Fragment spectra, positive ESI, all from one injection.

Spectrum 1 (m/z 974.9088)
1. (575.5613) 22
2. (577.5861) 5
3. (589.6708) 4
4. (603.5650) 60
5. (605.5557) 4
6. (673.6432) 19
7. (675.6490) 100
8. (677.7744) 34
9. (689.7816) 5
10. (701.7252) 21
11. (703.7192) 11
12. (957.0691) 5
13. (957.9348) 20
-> Tentative composition C62H120NO6+. tR 73.4 min.

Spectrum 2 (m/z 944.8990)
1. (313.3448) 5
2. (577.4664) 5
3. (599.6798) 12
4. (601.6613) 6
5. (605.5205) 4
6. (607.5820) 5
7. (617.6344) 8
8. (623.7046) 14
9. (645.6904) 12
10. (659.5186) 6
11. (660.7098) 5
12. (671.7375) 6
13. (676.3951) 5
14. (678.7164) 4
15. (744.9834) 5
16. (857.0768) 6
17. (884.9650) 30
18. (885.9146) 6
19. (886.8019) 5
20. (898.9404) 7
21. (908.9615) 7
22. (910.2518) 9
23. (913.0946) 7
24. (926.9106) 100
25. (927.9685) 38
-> Tentative composition C61H118NO5+. This scan alone may not settle the call. tR 73.4 min.

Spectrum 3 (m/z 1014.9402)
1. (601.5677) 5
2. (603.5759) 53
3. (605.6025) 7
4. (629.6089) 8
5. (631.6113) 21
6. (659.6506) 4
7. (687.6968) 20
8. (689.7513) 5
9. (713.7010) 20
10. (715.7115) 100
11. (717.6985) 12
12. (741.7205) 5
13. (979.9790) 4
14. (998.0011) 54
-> Composition C65H124NO6+; not identified further. This scan alone may not settle the call. tR 73.5 min.

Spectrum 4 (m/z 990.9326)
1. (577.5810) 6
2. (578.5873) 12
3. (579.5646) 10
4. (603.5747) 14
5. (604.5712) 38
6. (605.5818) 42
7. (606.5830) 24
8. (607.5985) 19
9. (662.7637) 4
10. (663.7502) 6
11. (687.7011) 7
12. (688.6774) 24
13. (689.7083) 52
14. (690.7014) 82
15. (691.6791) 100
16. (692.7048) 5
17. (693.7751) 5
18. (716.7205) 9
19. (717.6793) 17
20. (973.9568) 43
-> Tentative composition C63H122NO6+. The selected precursor is its M+2 isotope peak. tR 73.5 min.

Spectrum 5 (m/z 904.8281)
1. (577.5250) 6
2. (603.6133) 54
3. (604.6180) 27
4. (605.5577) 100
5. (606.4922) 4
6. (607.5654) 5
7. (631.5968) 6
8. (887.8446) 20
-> Composition C57H110NO6+; not identified further. This scan alone may not settle the call. tR 73.6 min.

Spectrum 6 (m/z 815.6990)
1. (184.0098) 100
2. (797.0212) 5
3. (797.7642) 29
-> Tentative composition C47H96N2O6P+. tR 73.6 min.

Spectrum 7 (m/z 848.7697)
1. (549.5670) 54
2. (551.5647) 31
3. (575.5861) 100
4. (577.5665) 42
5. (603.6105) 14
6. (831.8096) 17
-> Tentative composition C53H102NO6+. This scan alone may not settle the call. tR 73.6 min.

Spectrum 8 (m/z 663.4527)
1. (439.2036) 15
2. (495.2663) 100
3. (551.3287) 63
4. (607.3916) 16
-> [M+H]+ of C42H63O4P, probably Tris(2,4-di-tert-butylphenyl)phosphate, CC(C)(C)c1ccc(OP(=O)(Oc2ccc(C(C)(C)C)cc2C(C)(C)C)Oc2ccc(C(C)(C)C)cc2C(C)(C)C)c(C(C)(C)C)c1. Likely class: Organic phosphoric acids and derivatives. (p = 0.80). tR 73.7 min.
Peak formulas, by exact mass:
  m/z 607.3916 C38H56O4P+ (loss of C4H8)
  m/z 551.3287 C34H48O4P+ (loss of C8H16)
  m/z 495.2663 C30H40O4P+ (loss of C12H24)
  m/z 439.2036 C26H32O4P+
Ranked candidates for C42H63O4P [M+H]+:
  Tris(2,4-di-tert-butylphenyl)phosphate, CC(C)(C)c1ccc(OP(=O)(Oc2ccc(C(C)(C)C)cc2C(C)(C)C)Oc2ccc(C(C)(C)C)cc2C(C)(C)C)c(C(C)(C)C)c1: 0.80
  tris(3,5-ditert-butylphenyl) phosphate, CC(C)(C)c1cc(OP(=O)(Oc2cc(C(C)(C)C)cc(C(C)(C)C)c2)Oc2cc(C(C)(C)C)cc(C(C)(C)C)c2)cc(C(C)(C)C)c1: 0.04
  not listed: 0.16

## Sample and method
Sample origin: Mus musculus
Instrument: LTQ Orbitrap Velos Pro
Method: lipidomics LC-MS/MS positive mode, LTQ Orbitrap Velos Pro
Material: lung
Time: 4 days
Title: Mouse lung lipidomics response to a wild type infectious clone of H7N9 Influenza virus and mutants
